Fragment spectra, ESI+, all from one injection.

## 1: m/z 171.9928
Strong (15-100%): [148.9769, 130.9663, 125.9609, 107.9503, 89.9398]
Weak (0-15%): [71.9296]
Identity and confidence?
Likely inorganic or metal-containing ion. Eluted at 188 s.

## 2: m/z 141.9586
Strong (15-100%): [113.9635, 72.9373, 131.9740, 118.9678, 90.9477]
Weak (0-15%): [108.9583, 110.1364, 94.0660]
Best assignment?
Likely inorganic or metal-containing ion. Eluted at 189 s.

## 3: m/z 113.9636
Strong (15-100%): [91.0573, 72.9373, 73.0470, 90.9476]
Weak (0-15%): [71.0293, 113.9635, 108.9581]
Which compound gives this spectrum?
Likely iron adduct ion: FeC2H4NO+. This scan alone may not settle the call. Eluted at 190 s.

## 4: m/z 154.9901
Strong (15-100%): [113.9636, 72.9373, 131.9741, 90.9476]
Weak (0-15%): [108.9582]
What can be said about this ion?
Likely inorganic or metal-containing ion. Eluted at 192 s.

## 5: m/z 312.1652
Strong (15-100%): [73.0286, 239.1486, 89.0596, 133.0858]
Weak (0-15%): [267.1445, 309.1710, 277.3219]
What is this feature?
Peaks explained: 267.1445 C11H23O7+, 239.1486 C10H23O6+, 133.0858 C6H13O3+, 89.0596 C4H9O2+, 73.0286 C3H5O2+. C12H26NO8+; most likely C12H22O8 as [M+NH4]+. No structure assigned. Eluted at 193 s.
Possible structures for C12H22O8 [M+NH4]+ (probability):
- 16% O=COCCOCCOCCOCCOCCOC=O (in silico)
- 5% O=C(O)CCOCCOCCOCCOCCC(=O)O
- 79% none of these

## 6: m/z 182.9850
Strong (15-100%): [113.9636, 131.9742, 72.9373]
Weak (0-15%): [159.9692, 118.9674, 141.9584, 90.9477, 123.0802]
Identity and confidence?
Likely inorganic or metal-containing ion. Eluted at 194 s.

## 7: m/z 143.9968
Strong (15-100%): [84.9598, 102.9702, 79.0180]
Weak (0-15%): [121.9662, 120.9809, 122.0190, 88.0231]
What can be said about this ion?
Likely inorganic or metal-containing ion. Eluted at 200 s.

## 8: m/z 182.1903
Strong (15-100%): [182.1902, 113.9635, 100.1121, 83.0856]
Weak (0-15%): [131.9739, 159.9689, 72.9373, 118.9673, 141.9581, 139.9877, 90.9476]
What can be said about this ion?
Peaks explained: 100.1121 C6H14N+, 83.0856 C6H11+. Ion formula C12H24N+; adduct and structure open. Eluted at 200 s.

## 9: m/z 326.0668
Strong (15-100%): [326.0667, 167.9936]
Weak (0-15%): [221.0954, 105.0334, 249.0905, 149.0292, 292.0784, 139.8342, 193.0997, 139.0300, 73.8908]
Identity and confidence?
Candidate ion formulas, none certain: C18H16NOS2+ (58% of fragment height). Mass differences fit H2S to 292.0784. Eluted at 203 s.

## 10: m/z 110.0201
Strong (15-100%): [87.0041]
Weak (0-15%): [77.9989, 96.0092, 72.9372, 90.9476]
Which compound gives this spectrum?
Likely magnesium adduct ion: MgC2H4N3O+. Eluted at 205 s.

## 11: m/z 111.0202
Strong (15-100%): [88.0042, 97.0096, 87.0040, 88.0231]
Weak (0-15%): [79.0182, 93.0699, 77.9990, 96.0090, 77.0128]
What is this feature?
No confident match or formula. Eluted at 205 s.

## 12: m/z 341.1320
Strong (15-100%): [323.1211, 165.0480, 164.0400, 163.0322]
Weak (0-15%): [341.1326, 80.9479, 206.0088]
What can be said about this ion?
Fragment formulas: 323.1211 C19H19N2OS+, 165.0480 C8H9N2S+, 163.0322 C8H7N2S+. Tentative composition C19H21N2O2S+. Eluted at 215 s.

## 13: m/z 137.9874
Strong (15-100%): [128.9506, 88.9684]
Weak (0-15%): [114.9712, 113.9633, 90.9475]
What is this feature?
Likely inorganic or metal-containing ion. Eluted at 218 s.

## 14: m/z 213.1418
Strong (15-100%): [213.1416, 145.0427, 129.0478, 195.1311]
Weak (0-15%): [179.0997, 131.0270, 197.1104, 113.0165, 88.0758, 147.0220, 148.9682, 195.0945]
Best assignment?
Mass differences fit H2O to 195.1311. Eluted at 226 s.

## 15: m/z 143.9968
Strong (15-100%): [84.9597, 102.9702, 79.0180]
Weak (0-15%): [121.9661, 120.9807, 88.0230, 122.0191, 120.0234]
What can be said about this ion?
Likely inorganic or metal-containing ion. Eluted at 230 s.

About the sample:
Acquired on: Q Exactive
Preparation in this study: Fungal mycelium culture extract, LC-MS/MS on Q Exactive with Scherzo column and inclusion list for leucinostatins and streptomycins; inter-sample blank injections.
Run type: standard
Method: Q Exactive, Scherzo column
Study: Fungal symbiont annotation validation
Repository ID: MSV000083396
